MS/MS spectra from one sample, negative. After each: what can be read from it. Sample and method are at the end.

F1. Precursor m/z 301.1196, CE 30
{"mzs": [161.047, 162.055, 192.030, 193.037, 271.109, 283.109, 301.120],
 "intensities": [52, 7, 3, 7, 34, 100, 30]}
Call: Tentative composition C16H17N2O4-. tR 117 s.

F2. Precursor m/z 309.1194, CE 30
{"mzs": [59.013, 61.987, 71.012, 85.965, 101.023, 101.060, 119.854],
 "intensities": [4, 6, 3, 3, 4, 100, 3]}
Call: Likely formula C11H20O7 ([M+HCOO]-, ion C12H21O9-). Estimated probability 0.85. tR 117 s.
Assigned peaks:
  101.060 C5H9O2-
  101.023 C4H5O3-

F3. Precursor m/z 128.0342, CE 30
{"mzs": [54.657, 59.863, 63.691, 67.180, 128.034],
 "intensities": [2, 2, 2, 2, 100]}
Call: Ion formula C5H6NO3-; adduct and structure open. This scan alone may not settle the call. tR 118 s.

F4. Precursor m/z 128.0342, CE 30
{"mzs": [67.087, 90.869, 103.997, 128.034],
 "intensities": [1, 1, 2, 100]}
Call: Ion formula C5H6NO3-; adduct and structure open. This scan alone may not settle the call. tR 122 s.

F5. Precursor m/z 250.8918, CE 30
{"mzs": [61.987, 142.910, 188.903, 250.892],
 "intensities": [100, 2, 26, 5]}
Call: Reads as inorganic or metal-containing ion. Estimated probability 0.80. tR 126 s.

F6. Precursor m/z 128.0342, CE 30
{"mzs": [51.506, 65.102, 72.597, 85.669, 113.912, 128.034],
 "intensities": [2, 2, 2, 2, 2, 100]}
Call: Tentative composition C5H6NO3-. This scan alone may not settle the call. tR 127 s.

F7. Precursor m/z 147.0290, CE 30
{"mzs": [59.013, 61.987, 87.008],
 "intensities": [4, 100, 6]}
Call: Tentative composition C5H7O5-. Another ion of the same compound would help confirm this. Some main peaks are unassigned, so the spectrum may be mixed. The spectrum may be mixed. tR 130 s.

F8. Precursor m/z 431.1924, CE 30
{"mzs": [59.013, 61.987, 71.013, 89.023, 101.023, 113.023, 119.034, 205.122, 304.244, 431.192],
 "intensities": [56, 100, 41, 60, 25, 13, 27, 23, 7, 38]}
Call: Ion formula C20H31O10-; adduct and structure open. Estimated probability 0.99. tR 131 s.
Assigned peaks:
  431.192 C20H31O10- precursor
  205.122 C13H17O2-
  119.034 C4H7O4-
  113.023 C5H5O3-
  101.023 C4H5O3-
  89.023 C3H5O3-
  71.013 C3H3O2-
  59.013 C2H3O2-

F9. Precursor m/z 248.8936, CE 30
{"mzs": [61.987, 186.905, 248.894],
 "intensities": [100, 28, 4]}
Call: Reads as inorganic or metal-containing ion. Estimated probability 0.80. tR 132 s.

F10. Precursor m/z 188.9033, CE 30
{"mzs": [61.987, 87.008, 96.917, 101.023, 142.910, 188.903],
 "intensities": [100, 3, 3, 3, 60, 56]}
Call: Reads as inorganic or metal-containing ion. Estimated probability 0.80. tR 133 s.

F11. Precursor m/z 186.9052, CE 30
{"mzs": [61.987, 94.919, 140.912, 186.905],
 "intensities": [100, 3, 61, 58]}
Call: Reads as inorganic or metal-containing ion. Estimated probability 0.80. tR 135 s.

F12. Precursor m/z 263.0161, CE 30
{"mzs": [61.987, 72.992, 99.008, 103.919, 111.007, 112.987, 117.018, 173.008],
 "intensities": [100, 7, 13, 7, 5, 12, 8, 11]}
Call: Tentative composition C7H7N2O9-. Estimated probability 0.70. tR 135 s.
Assigned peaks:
  173.008 C6H5O6-
  117.018 C4H5O4-
  112.987 C4HO4-
  111.007 C5H3O3-
  99.008 C4H3O3-
  72.992 C2HO3-

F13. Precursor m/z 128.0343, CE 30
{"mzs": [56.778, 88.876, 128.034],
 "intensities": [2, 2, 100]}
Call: Tentative composition C5H6NO3-. This scan alone may not settle the call. tR 135 s.

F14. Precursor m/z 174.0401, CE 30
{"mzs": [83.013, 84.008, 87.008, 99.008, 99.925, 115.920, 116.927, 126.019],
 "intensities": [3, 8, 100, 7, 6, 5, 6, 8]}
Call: Tentative composition C6H8NO5-. Estimated probability 0.67. tR 137 s.
Assigned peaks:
  126.019 C5H4NO3-
  99.008 C4H3O3-
  87.008 C3H3O3-
  84.008 C3H2NO2-

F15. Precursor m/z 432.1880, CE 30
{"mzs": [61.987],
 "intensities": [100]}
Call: Tentative composition C19H30NO10-. This scan alone may not settle the call. Estimated probability 0.76. tR 137 s.

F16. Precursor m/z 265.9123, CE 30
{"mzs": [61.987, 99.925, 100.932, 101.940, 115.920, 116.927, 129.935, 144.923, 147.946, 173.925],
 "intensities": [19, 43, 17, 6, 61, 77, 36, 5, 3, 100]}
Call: Reads as inorganic or metal-containing ion. Estimated probability 0.80. tR 142 s.

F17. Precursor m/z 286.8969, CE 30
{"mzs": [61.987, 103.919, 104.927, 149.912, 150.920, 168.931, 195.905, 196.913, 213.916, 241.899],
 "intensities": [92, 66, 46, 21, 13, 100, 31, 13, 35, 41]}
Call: Reads as inorganic or metal-containing ion. Estimated probability 0.80. tR 144 s.

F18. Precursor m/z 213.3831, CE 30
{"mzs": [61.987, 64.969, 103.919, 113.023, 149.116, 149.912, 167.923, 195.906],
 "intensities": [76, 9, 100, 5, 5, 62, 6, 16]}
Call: Reads as inorganic or metal-containing ion. Estimated probability 0.80. tR 148 s.

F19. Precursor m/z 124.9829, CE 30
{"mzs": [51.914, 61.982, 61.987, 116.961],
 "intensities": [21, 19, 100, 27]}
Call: Reads as inorganic or metal-containing ion. Estimated probability 0.65. tR 149 s.

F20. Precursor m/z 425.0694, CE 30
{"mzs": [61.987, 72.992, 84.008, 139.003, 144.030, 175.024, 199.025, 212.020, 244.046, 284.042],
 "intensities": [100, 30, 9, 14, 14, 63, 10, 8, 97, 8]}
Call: Low-mass fragments fit 84.008 C3H2NO2-, 72.992 C2HO3-. Tentative formulas, best first: C14H21N2O9S2- (100% of fragment height). tR 151 s.

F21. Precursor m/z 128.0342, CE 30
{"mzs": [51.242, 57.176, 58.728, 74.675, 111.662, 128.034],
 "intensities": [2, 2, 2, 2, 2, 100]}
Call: Ion formula C5H6NO3-; adduct and structure open. This scan alone may not settle the call. tR 152 s.

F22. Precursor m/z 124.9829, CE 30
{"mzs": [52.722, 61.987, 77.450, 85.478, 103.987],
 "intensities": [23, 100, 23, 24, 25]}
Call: Reads as inorganic or metal-containing ion. This scan alone may not settle the call. Estimated probability 0.78. tR 152 s.

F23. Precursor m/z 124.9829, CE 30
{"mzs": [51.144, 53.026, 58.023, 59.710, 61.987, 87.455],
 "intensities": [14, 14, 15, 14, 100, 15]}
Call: Reads as inorganic or metal-containing ion. This scan alone may not settle the call. Estimated probability 0.78. tR 156 s.

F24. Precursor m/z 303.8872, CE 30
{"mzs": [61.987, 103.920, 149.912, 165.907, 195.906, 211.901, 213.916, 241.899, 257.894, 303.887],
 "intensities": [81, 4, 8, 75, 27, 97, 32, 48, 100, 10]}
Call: Reads as inorganic or metal-containing ion. Estimated probability 0.80. tR 157 s.

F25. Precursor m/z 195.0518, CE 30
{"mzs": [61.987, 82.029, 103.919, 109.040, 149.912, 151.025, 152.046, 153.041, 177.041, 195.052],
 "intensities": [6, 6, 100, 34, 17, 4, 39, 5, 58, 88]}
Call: Tentative composition C7H7N4O3-. Estimated probability 0.63. tR 158 s.
Candidates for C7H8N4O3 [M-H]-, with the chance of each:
  CC(=O)C=Nc1c(N)[nH]c(=O)[nH]c1=O (in silico), p=0.15
  other, p=0.85
Assigned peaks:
  195.052 C7H7N4O3- precursor
  177.041 C7H5N4O2-
  153.041 C5H5N4O2-
  152.046 C6H6N3O2-
  151.025 C5H3N4O2-
  109.040 C5H5N2O-
  82.029 C4H4NO-

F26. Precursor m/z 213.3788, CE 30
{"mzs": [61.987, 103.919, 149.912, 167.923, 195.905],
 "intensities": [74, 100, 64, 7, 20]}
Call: Reads as inorganic or metal-containing ion. Estimated probability 0.80. tR 159 s.

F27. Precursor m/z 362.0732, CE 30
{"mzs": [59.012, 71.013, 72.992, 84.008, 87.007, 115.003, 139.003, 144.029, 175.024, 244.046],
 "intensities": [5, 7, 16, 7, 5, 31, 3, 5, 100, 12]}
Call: Tentative composition C13H16NO11-. Estimated probability 0.74. tR 159 s.
Assigned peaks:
  175.024 C6H7O6-
  144.029 C5H6NO4-
  115.003 C4H3O4-
  87.007 C3H3O3-
  84.008 C3H2NO2-
  72.992 C2HO3-
  71.013 C3H3O2-
  59.012 C2H3O2-

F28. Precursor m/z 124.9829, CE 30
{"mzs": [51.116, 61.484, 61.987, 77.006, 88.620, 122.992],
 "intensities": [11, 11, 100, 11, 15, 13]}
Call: Reads as inorganic or metal-containing ion. This scan alone may not settle the call. Estimated probability 0.78. tR 160 s.

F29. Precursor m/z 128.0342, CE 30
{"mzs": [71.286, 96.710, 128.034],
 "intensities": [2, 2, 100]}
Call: Ion formula C5H6NO3-; adduct and structure open. This scan alone may not settle the call. tR 160 s.

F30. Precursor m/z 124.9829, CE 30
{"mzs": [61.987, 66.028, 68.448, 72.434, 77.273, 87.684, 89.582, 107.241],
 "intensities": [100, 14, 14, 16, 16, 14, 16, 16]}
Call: Reads as inorganic or metal-containing ion. This scan alone may not settle the call. Estimated probability 0.78. tR 163 s.

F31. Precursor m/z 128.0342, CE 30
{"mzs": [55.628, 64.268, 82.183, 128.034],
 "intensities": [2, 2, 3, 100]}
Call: Ion formula C5H6NO3-; adduct and structure open. This scan alone may not settle the call. tR 164 s.

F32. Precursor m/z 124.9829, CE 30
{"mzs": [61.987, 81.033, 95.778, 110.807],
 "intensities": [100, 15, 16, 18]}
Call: Reads as inorganic or metal-containing ion. This scan alone may not settle the call. Estimated probability 0.78. tR 167 s.

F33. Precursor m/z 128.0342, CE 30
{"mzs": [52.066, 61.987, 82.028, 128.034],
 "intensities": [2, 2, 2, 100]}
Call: Tentative composition C5H6NO3-. This scan alone may not settle the call. Estimated probability 0.90. tR 167 s.
Assigned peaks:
  128.034 C5H6NO3- precursor
  82.028 C4H4NO-

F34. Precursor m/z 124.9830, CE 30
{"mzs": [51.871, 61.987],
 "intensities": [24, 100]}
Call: Reads as inorganic or metal-containing ion. This scan alone may not settle the call. Estimated probability 0.78. tR 170 s.

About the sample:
Sample origin: Arabidopsis thaliana
Instrument: Thermo Q Exactive HF hybrid Orbitrap
Sample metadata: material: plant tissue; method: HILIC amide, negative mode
Data set: Arabidopsis Nit1 knockout metabolomics
